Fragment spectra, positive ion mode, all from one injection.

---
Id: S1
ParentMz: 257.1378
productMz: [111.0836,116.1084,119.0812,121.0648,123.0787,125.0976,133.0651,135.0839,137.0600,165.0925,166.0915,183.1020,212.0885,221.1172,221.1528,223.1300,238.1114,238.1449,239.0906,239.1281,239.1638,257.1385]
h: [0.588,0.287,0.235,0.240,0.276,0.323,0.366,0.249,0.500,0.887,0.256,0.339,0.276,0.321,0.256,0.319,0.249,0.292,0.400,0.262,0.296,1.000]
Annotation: Best ion formula, uncertain: C13H21O5+. tR 3.1 min.

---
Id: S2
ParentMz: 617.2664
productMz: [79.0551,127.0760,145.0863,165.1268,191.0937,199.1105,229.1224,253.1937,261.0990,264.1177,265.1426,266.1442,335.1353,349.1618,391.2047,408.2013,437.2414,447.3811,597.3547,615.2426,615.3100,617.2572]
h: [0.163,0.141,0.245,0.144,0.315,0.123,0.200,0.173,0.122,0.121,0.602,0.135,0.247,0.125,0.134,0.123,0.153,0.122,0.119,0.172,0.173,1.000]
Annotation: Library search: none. No confident formula. By mass alone: 145.0863 C7H13O3+, 127.0760 C7H11O2+, 79.0551 C6H7+. tR 4.0 min.

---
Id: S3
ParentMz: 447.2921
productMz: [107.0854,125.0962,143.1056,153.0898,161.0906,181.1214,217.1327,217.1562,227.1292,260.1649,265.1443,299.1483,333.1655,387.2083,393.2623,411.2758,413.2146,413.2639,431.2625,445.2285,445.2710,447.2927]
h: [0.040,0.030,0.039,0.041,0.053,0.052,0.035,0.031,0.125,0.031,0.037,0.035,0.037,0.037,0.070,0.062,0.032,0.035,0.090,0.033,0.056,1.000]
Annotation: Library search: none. No confident formula. By mass alone: 107.0854 C8H11+. tR 4.4 min.

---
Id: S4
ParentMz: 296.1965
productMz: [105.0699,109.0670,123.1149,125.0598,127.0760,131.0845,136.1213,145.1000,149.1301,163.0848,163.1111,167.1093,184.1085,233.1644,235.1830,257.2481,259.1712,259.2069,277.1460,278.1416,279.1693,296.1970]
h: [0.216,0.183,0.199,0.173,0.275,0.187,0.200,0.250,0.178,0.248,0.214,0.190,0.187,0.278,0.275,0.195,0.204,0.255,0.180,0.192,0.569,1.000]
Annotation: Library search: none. No confident formula. Losses from the precursor: NH3 to 279.1693. By mass alone: 127.0760 C7H11O2+, 105.0699 C8H9+. tR 4.5 min.

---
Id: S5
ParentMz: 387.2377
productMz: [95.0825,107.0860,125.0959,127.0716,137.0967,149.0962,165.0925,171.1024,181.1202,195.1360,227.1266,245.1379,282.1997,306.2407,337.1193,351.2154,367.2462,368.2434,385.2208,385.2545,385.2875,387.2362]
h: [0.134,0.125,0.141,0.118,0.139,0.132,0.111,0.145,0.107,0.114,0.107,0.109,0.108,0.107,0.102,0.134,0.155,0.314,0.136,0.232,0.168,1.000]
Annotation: Best ion formula, uncertain: C20H35O7+. tR 4.6 min.

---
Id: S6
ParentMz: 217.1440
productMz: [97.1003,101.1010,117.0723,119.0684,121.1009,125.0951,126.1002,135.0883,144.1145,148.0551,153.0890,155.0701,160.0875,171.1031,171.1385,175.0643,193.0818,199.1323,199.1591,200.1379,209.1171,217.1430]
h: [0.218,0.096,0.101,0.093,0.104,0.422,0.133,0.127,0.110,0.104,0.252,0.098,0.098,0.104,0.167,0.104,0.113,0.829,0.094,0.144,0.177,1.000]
label: ["C7H13+",null,null,null,"C9H13+","C8H13O+",null,null,null,null,null,"C8H11O3+",null,null,"C10H19O2+",null,null,"C11H19O3+",null,null,null,"C11H21O4+ (precursor)"]
Annotation: C11H21O4+; most likely C11H20O4 as [M+H]+. No structure assigned. Confidence 0.75. tR 4.7 min.
Possible structures for C11H20O4 [M+H]+ (probability): azelaic acid monoethyl ester, CCOC(=O)CCCCCCCC(=O)O 15% | not listed 85%

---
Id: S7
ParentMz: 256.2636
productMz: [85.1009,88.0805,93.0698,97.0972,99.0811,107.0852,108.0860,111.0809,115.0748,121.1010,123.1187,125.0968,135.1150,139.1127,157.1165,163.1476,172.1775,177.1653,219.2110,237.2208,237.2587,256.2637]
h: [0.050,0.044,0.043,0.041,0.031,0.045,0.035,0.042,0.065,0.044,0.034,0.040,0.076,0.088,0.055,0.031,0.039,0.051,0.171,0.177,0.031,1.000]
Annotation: Best ion formula, uncertain: C16H34NO+. A better scan would help confirm this. tR 7.5 min.

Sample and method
Listed for the study as a whole: Homo sapiens, environmental samples
Instrument: maXis
Study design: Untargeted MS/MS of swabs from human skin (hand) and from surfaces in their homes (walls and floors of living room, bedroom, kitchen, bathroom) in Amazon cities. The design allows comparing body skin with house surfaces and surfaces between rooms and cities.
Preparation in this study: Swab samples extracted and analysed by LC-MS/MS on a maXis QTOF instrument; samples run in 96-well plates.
Dataset: Amazon skin and environmental samples
Tags: Amazon, skin, environment
